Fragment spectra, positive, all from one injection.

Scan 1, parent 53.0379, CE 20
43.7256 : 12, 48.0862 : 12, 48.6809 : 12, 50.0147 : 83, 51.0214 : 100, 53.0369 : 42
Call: Composition C4H5+; not identified further. Possibly formed in the source. tR 5.1 min.

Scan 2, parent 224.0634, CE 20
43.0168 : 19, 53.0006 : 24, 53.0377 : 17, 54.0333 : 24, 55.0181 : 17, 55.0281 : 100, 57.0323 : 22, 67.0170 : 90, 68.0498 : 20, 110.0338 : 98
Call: Tentative composition C9H10N3O4+. This ion alone may not settle the call. Estimated probability 0.56. tR 5.1 min.
Assigned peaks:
110.0338 = C4H4N3O+ (loss of C5H6O3)
68.0498 = C4H6N+ (loss of C5H4N2O4)
67.0170 = C4H3O+ (loss of C5H7N3O3)
55.0281 = C2H3N2+ (loss of C7H7NO4)
55.0181 = C3H3O+ (loss of C6H7N3O3)
54.0333 = C3H4N+ (loss of C6H6N2O4)
53.0377 = C4H5+ (loss of C5H5N3O4)
53.0006 = C3HO+ (loss of C6H9N3O3)
43.0168 = C2H3O+ (loss of C7H7N3O3)

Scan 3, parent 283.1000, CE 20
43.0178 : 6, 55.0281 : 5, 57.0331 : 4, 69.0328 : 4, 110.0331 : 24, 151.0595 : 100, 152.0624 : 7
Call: [M+H]+ of C11H14N4O5; best candidate, uncertain: 1-Methylinosine, Cn1cnc2c(ncn2C2OC(CO)C(O)C2O)c1=O. Class: Purine nucleosides. Estimated probability 0.51. tR 5.1 min.
Chance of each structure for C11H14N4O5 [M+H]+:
1-Methylinosine, Cn1cnc2c(ncn2C2OC(CO)C(O)C2O)c1=O (0.51)
6-O-methylinosine, COc1ncnc2c1ncn2C1OC(CO)C(O)C1O (0.10)
other (0.39)
Assigned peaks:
110.0331 = C4H4N3O+ (loss of C7H11NO4)
69.0328 = C4H5O+
57.0331 = C3H5O+
55.0281 = C2H3N2+
43.0178 = C2H3O+

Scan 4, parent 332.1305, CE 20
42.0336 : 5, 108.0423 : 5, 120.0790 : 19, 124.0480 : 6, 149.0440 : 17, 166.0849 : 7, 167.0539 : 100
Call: Ranked ion formulas (unconfirmed): C12H23NNaO8+, score 0.25. tR 5.1 min.

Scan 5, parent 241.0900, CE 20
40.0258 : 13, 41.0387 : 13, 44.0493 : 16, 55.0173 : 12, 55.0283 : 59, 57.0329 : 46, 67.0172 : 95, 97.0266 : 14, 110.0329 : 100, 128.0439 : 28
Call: Composition C9H13N4O4+; not identified further. This scan alone may not settle the call. Estimated probability 0.94. tR 5.1 min.
Chance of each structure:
Acadesine, NC(=O)c1ncn(C2OC(CO)C(O)C2O)c1N as [M+H-H2O]+ (0.30)
NC(=O)c1ncn2c1NCC1OC2C(O)C1O as [M+H]+ (0.05)
C=C1OC(n2cnc(C(N)=O)c2N)C(O)C1O as [M+H]+ (in silico) (0.03)
other (0.62)
Assigned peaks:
128.0439 = C4H6N3O2+ (loss of C5H7NO2)
110.0329 = C4H4N3O+ (loss of C5H9NO3)
67.0172 = C4H3O+ (loss of C5H10N4O3)
57.0329 = C3H5O+ (loss of C6H8N4O3)
55.0283 = C2H3N2+ (loss of C7H10N2O4)
55.0173 = C3H3O+ (loss of C6H10N4O3)
44.0493 = C2H6N+ (loss of C7H7N3O4)
41.0387 = C3H5+

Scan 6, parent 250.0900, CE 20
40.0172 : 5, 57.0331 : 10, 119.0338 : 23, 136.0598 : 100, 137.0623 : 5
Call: Ranked ion formulas (unconfirmed): C9H16NO7+, score 0.74. If right, neutral C9H15NO7, [M+H]+. If C9H16NO7+: fragments: 136.0598 C4H10NO4+, 119.0338 C4H7O4+, 57.0331 C3H5O+, 40.0172 C2H2N+. tR 5.1 min.

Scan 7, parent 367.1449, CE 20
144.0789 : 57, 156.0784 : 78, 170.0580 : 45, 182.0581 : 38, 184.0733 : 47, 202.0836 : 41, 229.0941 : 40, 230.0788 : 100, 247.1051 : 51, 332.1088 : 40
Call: Ranked ion formulas (unconfirmed): C17H23N2O7+, score 0.37. Neutral losses: H2O + NH3 to 332.1088. tR 5.1 min.

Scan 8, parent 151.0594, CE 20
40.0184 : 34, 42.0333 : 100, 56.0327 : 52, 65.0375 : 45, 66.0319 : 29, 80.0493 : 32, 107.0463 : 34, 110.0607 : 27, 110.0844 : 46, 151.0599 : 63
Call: Likely formula C6H6N4O ([M+H]+, ion C6H7N4O+). This scan alone may not settle the call. Estimated probability 0.91. tR 5.1 min.
Chance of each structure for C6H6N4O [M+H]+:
1-Methylhypoxanthine, Cn1cnc2nc[nH]c2c1=O (0.45)
6-methoxy-9H-purine, COc1ncnc2[nH]cnc12 (0.04)
5-(1,3-diazet-2-yl)-3-methylimidazol-4-ol, Cn1cnc(C2=NC=N2)c1O (0.03)
other (0.48)
Assigned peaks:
151.0599 = C6H7N4O+ (precursor)
80.0493 = C5H6N+ (loss of CHN3O)
66.0319 = C4H4N+ (loss of C2H3N3O)
42.0333 = C2H4N+ (loss of C4H3N3O)
40.0184 = C2H2N+ (loss of C4H5N3O)

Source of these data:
Species: Homo sapiens
Acquired on: Bruker TIMS tof MS
Preparation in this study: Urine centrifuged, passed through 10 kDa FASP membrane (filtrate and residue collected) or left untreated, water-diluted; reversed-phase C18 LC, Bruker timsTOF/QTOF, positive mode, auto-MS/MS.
Extract: FASP filtrate
Material: urine
This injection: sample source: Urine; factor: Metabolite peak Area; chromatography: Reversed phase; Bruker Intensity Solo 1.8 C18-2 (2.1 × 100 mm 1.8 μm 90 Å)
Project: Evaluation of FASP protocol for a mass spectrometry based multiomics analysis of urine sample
